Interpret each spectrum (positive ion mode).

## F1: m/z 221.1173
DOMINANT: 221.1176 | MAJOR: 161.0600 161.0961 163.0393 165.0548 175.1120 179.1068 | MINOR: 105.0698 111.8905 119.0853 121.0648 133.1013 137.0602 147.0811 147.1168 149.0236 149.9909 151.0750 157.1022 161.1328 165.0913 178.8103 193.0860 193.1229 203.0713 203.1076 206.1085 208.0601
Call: Composition C13H17O3+; not identified further. This scan alone may not settle the call. (p = 0.95). Eluted at 1511 s.
Peak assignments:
- 105.0698: C8H9+
- 119.0853: C9H11+
- 121.0648: C8H9O+
- 133.1013: C10H13+
- 137.0602: C8H9O2+
- 147.0811: C10H11O+
- 147.1168: C11H15+
- 149.0236: C8H5O3+
- 151.0750: C9H11O2+
- 161.0600: C10H9O2+
- 161.0961: C11H13O+
- 163.0393: C9H7O3+
- 165.0548: C9H9O3+
- 165.0913: C10H13O2+
- 175.1120: C12H15O+
- 179.1068: C11H15O2+
- 193.0860: C11H13O3+
- 193.1229: C12H17O2+
- 203.1076: C13H15O2+
- 221.1176: C13H17O3+ precursor

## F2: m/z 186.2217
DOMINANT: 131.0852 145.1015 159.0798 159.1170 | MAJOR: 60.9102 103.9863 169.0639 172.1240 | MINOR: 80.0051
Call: Tentative composition C12H28N+. Some main peaks are unassigned, so the spectrum may be mixed. Eluted at 1517 s.

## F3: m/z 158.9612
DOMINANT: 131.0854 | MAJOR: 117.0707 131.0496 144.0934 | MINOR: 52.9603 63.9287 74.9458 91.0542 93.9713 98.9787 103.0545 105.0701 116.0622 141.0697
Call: Reads as iron adduct ion (FeC3H5NO3+). This scan alone may not settle the call. (p = 0.94). Eluted at 1526 s.

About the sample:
Source given for the study: environmental samples
MS platform: Q Exactive
Preparation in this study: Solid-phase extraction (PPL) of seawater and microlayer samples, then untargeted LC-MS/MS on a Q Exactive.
Material: total organic matter
Setting: seaspray mesocosm
Extract: solid-phase extraction (PPL)
Study: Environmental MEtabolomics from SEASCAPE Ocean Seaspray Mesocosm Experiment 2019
